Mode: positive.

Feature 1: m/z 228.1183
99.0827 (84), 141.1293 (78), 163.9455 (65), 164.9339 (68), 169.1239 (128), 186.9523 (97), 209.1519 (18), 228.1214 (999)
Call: Ion formula probably C9H19NNaO4+. Another ion of the same compound would help confirm this. It comes off at 247 s.

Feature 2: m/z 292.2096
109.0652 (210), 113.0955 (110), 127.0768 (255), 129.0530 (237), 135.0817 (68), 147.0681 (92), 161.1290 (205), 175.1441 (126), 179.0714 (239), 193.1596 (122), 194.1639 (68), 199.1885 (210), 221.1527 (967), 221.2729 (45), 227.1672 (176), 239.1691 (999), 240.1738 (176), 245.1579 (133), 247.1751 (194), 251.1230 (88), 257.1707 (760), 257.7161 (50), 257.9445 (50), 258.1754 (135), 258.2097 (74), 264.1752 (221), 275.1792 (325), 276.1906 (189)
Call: Precursor loses H2O + NH3 to 257.1707. It comes off at 226 s.

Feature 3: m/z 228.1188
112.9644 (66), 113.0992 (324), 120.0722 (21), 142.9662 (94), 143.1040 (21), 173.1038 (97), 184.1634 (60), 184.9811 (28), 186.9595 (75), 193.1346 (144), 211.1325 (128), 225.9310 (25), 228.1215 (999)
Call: Ion formula probably C9H19NNaO4+. Another ion of the same compound would help confirm this. It comes off at 232 s.

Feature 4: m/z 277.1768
91.0542 (222, C7H7+), 121.0656 (185, C8H9O+), 157.1030 (177), 163.1116 (144, C11H15O+), 165.1221 (41), 173.1267 (239), 189.1221 (75), 191.0881 (196), 193.9667 (166), 195.9179 (155), 199.1420 (157), 216.9684 (183), 231.1747 (999, C16H23O+ loss of CH2O2), 266.2454 (39), 277.1766 (190, precursor)
Call: Ion formula probably C17H25O3+. A better scan would help confirm this. It comes off at 267 s.

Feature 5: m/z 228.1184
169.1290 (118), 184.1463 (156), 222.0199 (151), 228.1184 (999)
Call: Composition C9H19NNaO4+; not identified further. Another ion of the same compound would help confirm this. It comes off at 246 s.

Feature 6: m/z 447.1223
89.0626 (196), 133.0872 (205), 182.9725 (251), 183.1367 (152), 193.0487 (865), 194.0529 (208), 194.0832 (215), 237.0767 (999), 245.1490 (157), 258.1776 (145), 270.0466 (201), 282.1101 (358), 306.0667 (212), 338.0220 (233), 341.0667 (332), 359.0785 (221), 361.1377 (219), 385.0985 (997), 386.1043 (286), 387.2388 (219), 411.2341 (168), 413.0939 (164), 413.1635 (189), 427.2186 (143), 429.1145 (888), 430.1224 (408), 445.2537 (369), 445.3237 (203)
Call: Precursor loses H2O to 429.1145. Formula candidates: C21H23N2O7S+, score 0.22. It comes off at 253 s.

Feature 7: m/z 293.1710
109.1045 (127), 159.1152 (94, C12H15+), 159.1564 (78), 166.9804 (80), 173.0912 (72), 177.1272 (87, C12H17O+), 191.1126 (56), 192.0132 (60), 202.1258 (76), 229.1582 (289, C16H21O+ loss of CH2O2 + H2O), 230.1627 (105), 239.1678 (59), 244.0990 (14), 246.1551 (69), 246.9473 (89), 247.1689 (999, C16H23O2+ loss of CH2O2), 247.7350 (12), 248.1738 (255), 250.2272 (90), 253.1436 (50, C14H21O4+ loss of C3H4), 258.2144 (60), 270.7661 (82), 275.1667 (136, C17H23O3+ loss of H2O), 275.2593 (60), 289.1884 (102), 291.1501 (40)
Call: Ion C17H25O4+, likely [M+H]+ of C17H24O4; structure open. A better scan would help confirm this. It comes off at 236 s.

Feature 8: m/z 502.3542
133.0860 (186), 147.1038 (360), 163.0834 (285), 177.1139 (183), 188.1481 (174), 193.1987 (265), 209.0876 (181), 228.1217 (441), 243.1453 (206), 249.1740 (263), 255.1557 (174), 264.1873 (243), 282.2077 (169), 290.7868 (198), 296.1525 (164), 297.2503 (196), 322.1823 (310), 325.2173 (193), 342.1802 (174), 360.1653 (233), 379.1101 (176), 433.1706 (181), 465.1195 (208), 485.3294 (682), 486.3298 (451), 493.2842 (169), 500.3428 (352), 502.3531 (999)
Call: Precursor loses NH3 to 485.3294. It comes off at 220 s.

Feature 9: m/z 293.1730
107.0508 (146, C7H7O+), 110.0669 (172), 137.0919 (51), 152.0782 (216), 165.0878 (115), 167.1005 (159), 169.0999 (134), 176.0470 (97), 177.0860 (93), 187.1500 (267, C14H19+), 212.1552 (79), 215.1413 (102, C15H19O+ loss of C2H6O3), 229.1588 (285, C16H21O+ loss of CH2O2 + H2O), 229.2116 (38), 246.1913 (128), 247.1702 (999, C16H23O2+ loss of CH2O2), 248.1766 (232), 275.1922 (55), 275.2579 (157), 288.2027 (359), 293.1745 (395, precursor)
Call: Ion C17H25O4+, likely [M+H]+ of C17H24O4; structure open. A better scan would help confirm this. It comes off at 231 s.

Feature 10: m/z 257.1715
85.1016 (59, C6H13+), 97.0665 (48, C6H9O+), 99.0735 (35), 101.0590 (49, C5H9O2+), 113.0619 (121), 113.0980 (133), 125.0583 (59, C7H9O2+), 127.0760 (135, C7H11O2+), 127.1148 (88), 129.0489 (78), 135.1107 (37), 137.0932 (52), 139.0770 (41, C8H11O2+), 155.1031 (51), 155.1333 (46), 157.0964 (40), 165.0836 (51), 175.1557 (61), 193.1567 (394, C13H21O+ loss of CH2O2 + H2O), 195.1437 (39), 203.1389 (84), 215.0227 (36), 221.1529 (707, C14H21O2+ loss of 2 H2O), 222.1570 (193), 239.1649 (999, C14H23O3+ loss of H2O), 240.1670 (111), 243.1379 (48), 257.1748 (140, precursor)
Call: Ion C14H25O4+, likely [M+H]+ of C14H24O4; structure open. A better scan would help confirm this. It comes off at 223 s.

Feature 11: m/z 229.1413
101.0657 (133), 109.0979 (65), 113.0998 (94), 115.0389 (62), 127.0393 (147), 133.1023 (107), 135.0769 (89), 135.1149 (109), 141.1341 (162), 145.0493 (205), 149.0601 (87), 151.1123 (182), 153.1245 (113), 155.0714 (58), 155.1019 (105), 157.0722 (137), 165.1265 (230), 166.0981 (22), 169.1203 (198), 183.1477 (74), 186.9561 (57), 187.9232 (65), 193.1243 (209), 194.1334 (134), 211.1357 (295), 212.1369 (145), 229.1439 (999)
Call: Precursor loses C2H4O2 to 169.1203, CH2O2 + H2O to 165.1265. It comes off at 198 s.

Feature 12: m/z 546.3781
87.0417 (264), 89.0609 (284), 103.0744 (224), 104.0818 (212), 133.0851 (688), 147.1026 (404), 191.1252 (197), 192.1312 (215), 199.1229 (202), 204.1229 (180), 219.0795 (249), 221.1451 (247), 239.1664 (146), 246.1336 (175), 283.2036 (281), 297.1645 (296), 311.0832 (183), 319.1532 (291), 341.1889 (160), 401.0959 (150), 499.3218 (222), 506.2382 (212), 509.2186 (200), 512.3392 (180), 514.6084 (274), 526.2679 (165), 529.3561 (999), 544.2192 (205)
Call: By mass alone: 104.0818 C3H10N3O+, 89.0609 C4H9O2+. It comes off at 223 s.

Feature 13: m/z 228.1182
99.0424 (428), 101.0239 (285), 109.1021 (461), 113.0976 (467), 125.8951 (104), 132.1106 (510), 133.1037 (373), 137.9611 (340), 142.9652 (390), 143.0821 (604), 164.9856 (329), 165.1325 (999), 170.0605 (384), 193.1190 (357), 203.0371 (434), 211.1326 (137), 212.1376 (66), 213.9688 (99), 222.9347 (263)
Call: Ion formula probably C9H19NNaO4+. Another ion of the same compound would help confirm this. It comes off at 231 s.

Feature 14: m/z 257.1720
93.0707 (76, C7H9+), 106.0717 (72), 107.0442 (70), 109.0664 (54, C7H9O+), 111.0428 (77, C6H7O2+), 113.0951 (129, C7H13O+), 115.1157 (78), 127.0717 (55), 127.1128 (53, C8H15O+), 129.0545 (69, C6H9O3+), 133.0629 (55, C9H9O+), 137.0595 (67, C8H9O2+), 139.0729 (62), 147.0835 (84), 149.1292 (65), 151.0787 (55), 155.1106 (69), 161.1324 (185, C12H17+ loss of C2H8O4), 179.1441 (69, C12H19O+ loss of C2H6O3), 185.1312 (48, C14H17+ loss of H8O4), 193.1617 (368), 197.1564 (141), 203.1438 (49, C14H19O+ loss of 3 H2O), 221.1537 (999, C14H21O2+ loss of 2 H2O), 221.1861 (94), 222.1600 (243), 225.0459 (83), 239.1646 (810, C14H23O3+ loss of H2O)
Call: Ion C14H25O4+, likely [M+H]+ of C14H24O4; structure open. A better scan would help confirm this. It comes off at 225 s.

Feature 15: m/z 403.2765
160.0578 (18), 161.9829 (15), 175.1210 (22), 226.2183 (102, C14H28NO+), 270.2425 (999, C16H32NO2+), 270.2950 (29), 271.2201 (15), 271.2461 (100), 272.2293 (11), 277.1470 (13), 357.1817 (16), 359.2525 (15), 361.1831 (11), 387.2756 (13), 403.2785 (227, precursor)
Call: Ion formula probably C20H39N2O6+. It comes off at 268 s.
Structure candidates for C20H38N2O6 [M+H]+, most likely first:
- CCCCCCCCCCCC(=O)N(CCO)CCN(CC(=O)O)CC(=O)O 0.43
- something else 0.57

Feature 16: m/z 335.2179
121.1011 (104, C9H13+), 122.1076 (119), 125.0928 (117), 145.1029 (158), 147.1169 (99, C11H15+), 159.1165 (101, C12H15+), 161.1344 (101), 163.1095 (232), 173.1319 (101, C13H17+), 196.1171 (115), 215.1824 (125), 227.1425 (255), 231.1708 (107), 243.2101 (455, C18H27+ loss of C2H4O4), 244.2216 (131), 253.1951 (255, C19H25+ loss of CH6O4), 261.2224 (453, C18H29O+ loss of C2H2O3), 268.0517 (118), 271.2076 (625, C19H27O+ loss of CH2O2 + H2O), 272.2036 (148), 278.1434 (100), 289.2158 (999, C19H29O2+ loss of CH2O2), 301.1770 (104, C19H25O3+ loss of CH6O), 307.1956 (101), 307.2247 (347, C19H31O3+ loss of CO), 316.1515 (118), 317.2111 (181, C20H29O3+ loss of H2O), 318.2253 (110)
Call: Ion C20H31O4+, likely [M+H]+ of C20H30O4; structure open. A better scan would help confirm this. It comes off at 271 s.
Structure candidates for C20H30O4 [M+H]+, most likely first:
- CC1(C(=O)O)CCCC2(C)C3CCC4CC3(CCC12)CC4C(=O)O 0.06
- C=CC1(C)CC(O)C2(CCC3C(C)(C(=O)O)CCCC3(C)C2=O)C1 0.04
- CC1(C)CCCC2(C)C1CCC1(C=O)C3COC(=O)C3(O)CCC21 0.04
- something else 0.86

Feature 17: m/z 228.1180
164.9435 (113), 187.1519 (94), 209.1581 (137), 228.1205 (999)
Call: Composition C9H19NNaO4+; not identified further. Another ion of the same compound would help confirm this. It comes off at 237 s.

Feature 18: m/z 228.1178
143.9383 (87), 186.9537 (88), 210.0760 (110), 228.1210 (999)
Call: Composition C9H19NNaO4+; not identified further. Another ion of the same compound would help confirm this. It comes off at 235 s.

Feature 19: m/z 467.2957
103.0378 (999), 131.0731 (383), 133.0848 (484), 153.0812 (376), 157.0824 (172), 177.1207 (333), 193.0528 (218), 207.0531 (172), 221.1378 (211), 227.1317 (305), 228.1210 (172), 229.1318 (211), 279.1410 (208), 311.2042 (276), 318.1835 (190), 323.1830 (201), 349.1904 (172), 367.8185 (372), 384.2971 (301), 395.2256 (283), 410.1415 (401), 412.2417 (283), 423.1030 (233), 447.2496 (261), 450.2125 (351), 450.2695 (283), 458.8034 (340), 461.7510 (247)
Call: Precursor loses NH3 to 450.2695. By mass alone: 103.0378 C4H7O3+. It comes off at 203 s.

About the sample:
Source: Homo sapiens
MS platform: maXis
Preparation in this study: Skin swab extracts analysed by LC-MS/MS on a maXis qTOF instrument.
Run details: material: skin swab extract
Data set: skin swabs
Tags: skin swabs, lesions
